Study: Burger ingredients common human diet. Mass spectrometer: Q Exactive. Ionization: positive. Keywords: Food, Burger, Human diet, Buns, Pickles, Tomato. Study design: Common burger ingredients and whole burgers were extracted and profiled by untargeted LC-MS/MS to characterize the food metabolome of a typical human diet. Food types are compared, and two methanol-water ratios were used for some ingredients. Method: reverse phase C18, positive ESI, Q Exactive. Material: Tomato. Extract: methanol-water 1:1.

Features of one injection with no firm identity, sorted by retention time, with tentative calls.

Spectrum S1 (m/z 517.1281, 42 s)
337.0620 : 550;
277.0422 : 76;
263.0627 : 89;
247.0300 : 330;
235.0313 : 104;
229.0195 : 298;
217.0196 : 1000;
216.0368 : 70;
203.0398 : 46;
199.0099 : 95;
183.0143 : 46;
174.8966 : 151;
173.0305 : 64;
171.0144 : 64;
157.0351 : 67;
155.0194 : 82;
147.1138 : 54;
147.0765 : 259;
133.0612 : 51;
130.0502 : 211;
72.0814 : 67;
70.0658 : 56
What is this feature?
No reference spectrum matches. No confident formula. By mass alone: 147.0765 C5H11N2O3+, 130.0502 C5H8NO3+, 72.0814 C4H10N+, 70.0658 C4H8N+.

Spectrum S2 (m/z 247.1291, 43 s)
247.1294 : 152 = C10H19N2O5+ precursor;
183.1130 : 33;
148.0606 : 323 = C5H10NO4+ (loss of C5H9NO);
130.0501 : 55 = C5H8NO3+ (loss of C5H11NO2);
86.0966 : 1000 = C5H12N+ (loss of C5H7NO5);
84.0447 : 36;
72.0812 : 854 = C4H10N+ (loss of C6H9NO5);
70.0656 : 43 = C4H8N+ (loss of C6H11NO5);
55.0548 : 46 = C4H7+ (loss of C6H12N2O5)
Which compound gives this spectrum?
Likely Val-Glu, CC(C)C(N)C(=O)NC(CCC(=O)O)C(=O)O or a close isomer (C10H18N2O5, [M+H]+). Likely class: Carboxylic acids and derivatives.
Candidates for C10H18N2O5 [M+H]+, with the chance of each: Val-Glu, CC(C)C(N)C(=O)NC(CCC(=O)O)C(=O)O 0.73; something else 0.27

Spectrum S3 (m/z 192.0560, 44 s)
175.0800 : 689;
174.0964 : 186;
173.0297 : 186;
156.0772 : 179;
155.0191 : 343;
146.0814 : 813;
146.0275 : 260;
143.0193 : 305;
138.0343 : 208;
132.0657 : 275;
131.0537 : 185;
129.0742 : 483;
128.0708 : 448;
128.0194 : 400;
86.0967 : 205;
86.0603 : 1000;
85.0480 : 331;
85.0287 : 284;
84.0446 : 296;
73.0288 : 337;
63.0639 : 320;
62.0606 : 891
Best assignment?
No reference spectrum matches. No confident formula. By mass alone: 146.0814 C6H12NO3+, 132.0657 C5H10NO3+, 128.0708 C6H10NO2+, 62.0606 C2H8NO+.

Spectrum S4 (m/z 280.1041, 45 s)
280.1034 : 875 = C10H18NO8+ precursor;
262.1291 : 924;
262.0930 : 1000 = C10H16NO7+ (loss of H2O);
244.1188 : 488;
244.0822 : 840 = C10H14NO6+ (loss of 2 H2O);
234.1341 : 230;
226.0715 : 647 = C10H12NO5+ (loss of 3 H2O);
216.1235 : 531;
216.0883 : 225;
182.0816 : 306 = C9H12NO3+ (loss of CH6O5);
180.0659 : 524 = C9H10NO3+ (loss of CH8O5);
164.0710 : 247 = C9H10NO2+ (loss of CH8O6);
148.0606 : 214 = C5H10NO4+ (loss of C5H8O4);
133.0610 : 389;
130.0500 : 331 = C5H8NO3+ (loss of C5H10O5);
120.0810 : 605 = C8H10N+ (loss of C2H8O8);
118.0863 : 226 = C5H12NO2+ (loss of C5H6O6);
97.0286 : 429 = C5H5O2+ (loss of C5H13NO6);
87.0442 : 178 = C4H7O2+ (loss of C6H11NO6);
84.0447 : 202 = C4H6NO+ (loss of C6H12O7);
81.0338 : 348 = C5H5O+ (loss of C5H13NO7);
72.0812 : 247 = C4H10N+
Best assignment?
Best ion formula, uncertain: C10H18NO8+.
Candidates for C10H17NO8 [M+H]+, with the chance of each: O=C(O)CCCNC(=O)C1OC(O)C(O)C(O)C1O (in silico) 0.07; O=CC(O)C(O)C(O)C(O)C(=O)NCCCC(=O)O (in silico) 0.06; something else 0.87

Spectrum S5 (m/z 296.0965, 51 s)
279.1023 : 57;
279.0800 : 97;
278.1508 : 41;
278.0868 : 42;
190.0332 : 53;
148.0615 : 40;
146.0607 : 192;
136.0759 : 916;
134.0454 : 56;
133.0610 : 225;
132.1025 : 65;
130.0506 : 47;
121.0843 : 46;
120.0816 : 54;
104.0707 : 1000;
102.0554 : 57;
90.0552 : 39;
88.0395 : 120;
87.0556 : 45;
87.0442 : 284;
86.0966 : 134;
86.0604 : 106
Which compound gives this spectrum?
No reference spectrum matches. No confident formula. By mass alone: 136.0759 C8H10NO+, 132.1025 C6H14NO2+, 104.0707 C4H10NO2+, 102.0554 C4H8NO2+, 88.0395 C3H6NO2+, 87.0442 C4H7O2+, 86.0966 C5H12N+, 86.0604 C4H8NO+. Often a marker: 136.0759 (tyrosine immonium); isomers are possible.

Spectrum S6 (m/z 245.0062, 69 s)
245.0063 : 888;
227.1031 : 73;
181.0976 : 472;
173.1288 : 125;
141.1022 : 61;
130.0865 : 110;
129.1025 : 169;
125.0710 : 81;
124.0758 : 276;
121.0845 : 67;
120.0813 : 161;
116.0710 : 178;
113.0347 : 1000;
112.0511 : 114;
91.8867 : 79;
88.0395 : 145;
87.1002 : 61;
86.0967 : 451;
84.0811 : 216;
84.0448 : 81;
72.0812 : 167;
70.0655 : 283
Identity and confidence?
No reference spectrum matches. No confident formula. By mass alone: 113.0347 C4H5N2O2+, 112.0511 C4H6N3O+, 88.0395 C3H6NO2+, 84.0448 C4H6NO+.

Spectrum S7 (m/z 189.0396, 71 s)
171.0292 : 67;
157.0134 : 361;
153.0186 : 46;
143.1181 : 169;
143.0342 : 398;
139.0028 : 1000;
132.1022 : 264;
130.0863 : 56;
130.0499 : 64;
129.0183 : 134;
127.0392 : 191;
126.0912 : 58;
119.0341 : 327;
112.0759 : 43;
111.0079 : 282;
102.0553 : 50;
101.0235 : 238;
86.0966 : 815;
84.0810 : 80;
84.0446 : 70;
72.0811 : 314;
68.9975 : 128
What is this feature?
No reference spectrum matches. No confident formula. Precursor loses CH4O to 157.0134, CH2O2 to 143.0342, C2H4O2 to 129.0183. By mass alone: 171.0292 C7H7O5+, 157.0134 C6H5O5+, 143.0342 C6H7O4+, 129.0183 C5H5O4+, 127.0392 C6H7O3+, 119.0341 C4H7O4+, 111.0079 C5H3O3+, 101.0235 C4H5O3+, 84.0446 C4H6NO+.

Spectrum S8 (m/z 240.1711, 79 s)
240.1710 : 412 = C12H22N3O2+ precursor;
222.1605 : 1000 = C12H20N3O+ (loss of H2O);
204.0659 : 42;
142.0977 : 160 = C6H12N3O+ (loss of C6H10O);
125.0711 : 256 = C6H9N2O+ (loss of C6H13NO);
124.0871 : 154 = C6H10N3+ (loss of C6H12O2);
107.0605 : 143 = C6H7N2+ (loss of C6H15NO2);
95.0605 : 57 = C5H7N2+ (loss of C7H15NO2);
87.0443 : 41 = C4H7O2+ (loss of C8H15N3);
81.0450 : 145 = C4H5N2+ (loss of C8H17NO2)
What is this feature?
Likely CCCCCC(=O)NC(CO)Cc1cnc[nH]1 (C12H21N3O2, [M+H]+).
Candidates for C12H21N3O2 [M+H]+, with the chance of each: CCCCCC(=O)NC(CO)Cc1cnc[nH]1 0.73; something else 0.27

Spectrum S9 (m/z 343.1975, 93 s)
228.1347 : 255 = C10H18N3O3+ (loss of C5H9NO2);
200.1396 : 1000 = C9H18N3O2+ (loss of C6H9NO3);
183.1132 : 207 = C9H15N2O2+ (loss of C6H12N2O3);
173.0924 : 35;
163.0395 : 44 = C9H7O3+ (loss of C6H20N4O2);
155.1180 : 215 = C8H15N2O+ (loss of C7H12N2O4);
141.1025 : 88 = C7H13N2O+;
138.0917 : 50 = C8H12NO+;
116.0708 : 461 = C5H10NO2+;
87.0554 : 55 = C3H7N2O+;
86.0967 : 495 = C5H12N+;
70.0656 : 69 = C4H8N+
Identity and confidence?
Tentatively Asn-Leu-Pro, CC(C)CC(NC(=O)C(N)CC(N)=O)C(=O)N1CCCC1C(=O)O or a related isomer (C15H26N4O5, [M+H]+).
Candidates for C15H26N4O5 [M+H]+, with the chance of each: Asn-Ile-Pro, CCC(C)C(NC(=O)C(N)CC(N)=O)C(=O)N1CCCC1C(=O)O 0.27; Asn-Leu-Pro, CC(C)CC(NC(=O)C(N)CC(N)=O)C(=O)N1CCCC1C(=O)O 0.09; something else 0.64

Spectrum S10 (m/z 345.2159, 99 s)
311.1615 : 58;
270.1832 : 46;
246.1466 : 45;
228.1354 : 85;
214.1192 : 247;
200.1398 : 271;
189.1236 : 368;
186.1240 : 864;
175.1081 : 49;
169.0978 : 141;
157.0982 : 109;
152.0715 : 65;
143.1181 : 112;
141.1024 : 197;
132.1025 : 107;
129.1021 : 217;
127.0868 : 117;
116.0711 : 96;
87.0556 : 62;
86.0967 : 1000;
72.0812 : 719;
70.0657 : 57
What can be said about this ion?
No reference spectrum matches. No confident formula. By mass alone: 169.0978 C8H13N2O2+, 143.1181 C7H15N2O+, 141.1024 C7H13N2O+, 132.1025 C6H14NO2+, 129.1021 C6H13N2O+, 127.0868 C6H11N2O+, 116.0711 C5H10NO2+, 87.0556 C3H7N2O+, 86.0967 C5H12N+, 72.0812 C4H10N+, 70.0657 C4H8N+. Often a marker: 86.0967 (leucine or isoleucine immonium); isomers are possible.

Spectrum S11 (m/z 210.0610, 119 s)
192.1502 : 69;
175.0234 : 142 = C6H7O6+ (loss of H2O + NH3);
157.0135 : 416 = C6H5O5+ (loss of 2 H2O + NH3);
147.0290 : 345 = C5H7O5+ (loss of CH5NO2);
139.0026 : 280;
129.0184 : 1000 = C5H5O4+ (loss of CH7NO3);
112.0870 : 270;
111.0080 : 65 = C5H3O3+ (loss of CH9NO4);
95.0605 : 543;
68.9976 : 34
What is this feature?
Likely Citric acid, O=C(O)CC(O)(CC(=O)O)C(=O)O (C6H8O7, [M+NH4]+). Likely class: Carboxylic acids and derivatives.
Candidates for C6H8O7 [M+NH4]+, with the chance of each: Citric acid, O=C(O)CC(O)(CC(=O)O)C(=O)O 0.90; something else 0.10

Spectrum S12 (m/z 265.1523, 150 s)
265.1557 : 216 = C14H21N2O3+ precursor;
248.1287 : 94 = C14H18NO3+ (loss of NH3);
247.1341 : 42;
203.1069 : 31;
187.1120 : 33;
177.0549 : 1000 = C10H9O3+ (loss of C4H12N2);
175.0755 : 35;
145.0286 : 159 = C9H5O2+ (loss of C5H16N2O);
135.0805 : 39;
89.1074 : 50 = C4H13N2+ (loss of C10H8O3);
72.0811 : 93 = C4H10N+ (loss of C10H11NO3)
What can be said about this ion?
Tentatively Feruloylputrescine, COc1cc(C=CC(=O)NCCCCN)ccc1O or a related isomer (C14H20N2O3, [M+H]+).

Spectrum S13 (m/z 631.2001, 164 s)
382.3657 : 51;
349.1042 : 239 = C16H17N2O7+;
331.0931 : 87 = C16H15N2O6+;
307.0930 : 1000 = C14H15N2O6+;
289.0834 : 225 = C14H13N2O5+;
264.1964 : 62 = C16H26NO2+;
261.0871 : 190 = C13H13N2O4+;
216.0663 : 199 = C12H10NO3+;
212.0719 : 69 = C13H10NO2+;
192.0662 : 64 = C10H10NO3+;
188.0711 : 514 = C11H10NO2+;
174.0554 : 312 = C10H8NO2+;
146.0604 : 768 = C9H8NO+;
134.0454 : 76 = C4H8NO4+;
88.0394 : 75 = C3H6NO2+;
85.0287 : 48 = C4H5O2+;
70.0655 : 52 = C4H8N+;
70.0291 : 367 = C3H4NO+;
59.9568 : 54
Identity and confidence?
Tentatively O=C(O)CC(NC(=O)CC1C(=O)N(C2OC(CO)C(OC3OC(CO)C(O)C(O)C3O)C(O)C2O)c2ccccc21)C(=O)O or a related isomer (C26H34N2O16, [M+H]+).
Candidates for C26H34N2O16 [M+H]+, with the chance of each: O=C(O)CC(NC(=O)CC1C(=O)N(C2OC(CO)C(OC3OC(CO)C(O)C(O)C3O)C(O)C2O)c2ccccc21)C(=O)O 0.25; something else 0.75

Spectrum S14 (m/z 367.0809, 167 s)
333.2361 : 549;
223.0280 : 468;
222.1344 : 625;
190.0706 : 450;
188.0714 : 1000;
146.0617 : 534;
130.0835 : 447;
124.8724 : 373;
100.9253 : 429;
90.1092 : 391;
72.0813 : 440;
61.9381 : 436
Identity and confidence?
Best ion formula, uncertain: C15H20KO8+. This ion alone may not settle the call.

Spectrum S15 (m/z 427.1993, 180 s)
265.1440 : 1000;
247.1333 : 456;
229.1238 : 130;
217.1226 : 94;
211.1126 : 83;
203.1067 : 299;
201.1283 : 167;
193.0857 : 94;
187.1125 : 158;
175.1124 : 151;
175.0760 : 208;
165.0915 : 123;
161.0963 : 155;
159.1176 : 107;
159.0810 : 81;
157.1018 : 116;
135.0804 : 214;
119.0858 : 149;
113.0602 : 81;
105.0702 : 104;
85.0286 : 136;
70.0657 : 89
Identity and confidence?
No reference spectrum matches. Ranked ion formulas (unconfirmed): C20H32N2O6P+, score 0.47. By mass alone: 165.0915 C10H13O2+, 159.1176 C12H15+, 157.1018 C12H13+, 135.0804 C9H11O+, 119.0858 C9H11+, 113.0602 C6H9O2+, 105.0702 C8H9+, 85.0286 C4H5O2+, 70.0657 C4H8N+.

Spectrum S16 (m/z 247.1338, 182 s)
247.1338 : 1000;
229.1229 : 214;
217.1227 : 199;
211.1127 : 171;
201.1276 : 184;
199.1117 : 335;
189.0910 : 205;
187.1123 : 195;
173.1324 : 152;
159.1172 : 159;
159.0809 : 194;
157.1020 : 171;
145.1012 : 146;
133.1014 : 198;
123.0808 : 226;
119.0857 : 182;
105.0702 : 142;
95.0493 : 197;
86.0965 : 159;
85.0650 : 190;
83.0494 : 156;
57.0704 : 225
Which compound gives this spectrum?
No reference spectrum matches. No confident formula. Precursor loses H2O to 229.1229, CH2O to 217.1227, CH2O2 to 201.1276, C2H4O2 to 187.1123. By mass alone: 173.1324 C13H17+, 159.1172 C12H15+, 157.1020 C12H13+, 145.1012 C11H13+, 133.1014 C10H13+, 123.0808 C8H11O+, 119.0857 C9H11+, 105.0702 C8H9+, 95.0493 C6H7O+, 86.0965 C5H12N+, 85.0650 C5H9O+, 83.0494 C5H7O+, 57.0704 C4H9+. Often a marker: 86.0965 (leucine or isoleucine immonium); isomers are possible.

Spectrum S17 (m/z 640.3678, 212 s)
426.2334 : 166;
408.2256 : 159 = C19H30N5O5+;
355.1979 : 104;
337.1882 : 145 = C16H25N4O4+;
320.9825 : 70;
299.1507 : 72 = C16H19N4O2+;
286.1774 : 229;
268.1665 : 554 = C13H22N3O3+;
256.1305 : 150;
238.8695 : 65;
215.1391 : 824 = C10H19N2O3+;
208.8943 : 72;
197.1284 : 465 = C10H17N2O2+;
169.1339 : 649 = C9H17N2O+;
169.0966 : 105 = C8H13N2O2+;
145.8602 : 67;
141.1025 : 75 = C7H13N2O+;
133.9044 : 62;
131.0817 : 81 = C5H11N2O2+;
84.9120 : 57;
70.0655 : 1000 = C4H8N+
Best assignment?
Ion C29H50N7O9+, likely [M+H]+ of C29H49N7O9; structure open.

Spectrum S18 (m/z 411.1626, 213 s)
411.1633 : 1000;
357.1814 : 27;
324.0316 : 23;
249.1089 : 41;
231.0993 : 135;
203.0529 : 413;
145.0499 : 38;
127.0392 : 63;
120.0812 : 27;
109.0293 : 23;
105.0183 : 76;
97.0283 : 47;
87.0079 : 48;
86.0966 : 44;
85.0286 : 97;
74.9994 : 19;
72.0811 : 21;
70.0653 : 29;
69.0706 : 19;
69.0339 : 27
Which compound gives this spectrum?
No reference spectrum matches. No confident formula. Precursor loses C6H12O6 to 231.0993. By mass alone: 145.0499 C6H9O4+, 127.0392 C6H7O3+, 120.0812 C8H10N+, 105.0183 C3H5O4+, 97.0283 C5H5O2+, 87.0079 C3H3O3+, 86.0966 C5H12N+, 85.0286 C4H5O2+, 72.0811 C4H10N+, 70.0653 C4H8N+, 69.0339 C4H5O+.

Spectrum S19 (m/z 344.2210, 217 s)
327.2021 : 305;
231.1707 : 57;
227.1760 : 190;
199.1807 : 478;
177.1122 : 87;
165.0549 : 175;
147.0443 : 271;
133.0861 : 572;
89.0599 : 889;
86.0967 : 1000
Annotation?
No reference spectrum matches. No confident formula. By mass alone: 133.0861 C6H13O3+, 89.0599 C4H9O2+, 86.0967 C5H12N+. Often a marker: 133.0861 (polyethylene glycol unit), 89.0599 (polyethylene glycol unit), 86.0967 (leucine or isoleucine immonium); isomers are possible.

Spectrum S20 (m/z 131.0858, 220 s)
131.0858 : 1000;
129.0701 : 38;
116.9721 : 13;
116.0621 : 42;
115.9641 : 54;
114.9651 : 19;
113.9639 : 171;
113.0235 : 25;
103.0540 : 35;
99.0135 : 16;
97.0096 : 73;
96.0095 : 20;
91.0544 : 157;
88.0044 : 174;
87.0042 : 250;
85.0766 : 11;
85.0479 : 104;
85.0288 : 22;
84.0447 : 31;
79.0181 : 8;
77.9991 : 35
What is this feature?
Composition C10H11+; not identified further.

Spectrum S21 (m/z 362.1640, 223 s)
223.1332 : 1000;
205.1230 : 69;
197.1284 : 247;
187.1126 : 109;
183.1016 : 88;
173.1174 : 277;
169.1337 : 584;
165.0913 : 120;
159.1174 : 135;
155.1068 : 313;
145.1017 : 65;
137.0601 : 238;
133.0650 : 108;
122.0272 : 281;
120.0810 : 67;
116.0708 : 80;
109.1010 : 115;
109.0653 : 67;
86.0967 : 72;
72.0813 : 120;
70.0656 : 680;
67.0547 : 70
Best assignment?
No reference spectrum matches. No confident formula. By mass alone: 173.1174 C9H17O3+, 169.1337 C9H17N2O+, 159.1174 C12H15+, 155.1068 C9H15O2+, 145.1017 C11H13+, 137.0601 C8H9O2+, 120.0810 C8H10N+, 116.0708 C5H10NO2+, 109.1010 C8H13+, 109.0653 C7H9O+, 86.0967 C5H12N+, 72.0813 C4H10N+, 70.0656 C4H8N+, 67.0547 C5H7+. Often a marker: 70.0656 (proline immonium); isomers are possible.

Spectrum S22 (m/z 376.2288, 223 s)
263.1432 : 41 = C11H23N2O3S+ (loss of C6H11NO);
233.1650 : 40;
227.1758 : 181 = C12H23N2O2+ (loss of C5H11NO2S);
199.1808 : 494 = C11H23N2O+ (loss of C6H11NO3S);
179.0710 : 67 = C10H11O3+ (loss of C7H23N3OS);
150.0585 : 47 = C5H12NO2S+;
137.0598 : 106 = C8H9O2+;
120.0809 : 37;
116.0707 : 43 = C5H10NO2+;
86.0967 : 1000 = C5H12N+
Which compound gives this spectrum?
Tentatively Leu-Ile-Met, CCC(C)C(NC(=O)C(N)CC(C)C)C(=O)NC(CCSC)C(=O)O or a related isomer (C17H33N3O4S, [M+H]+).
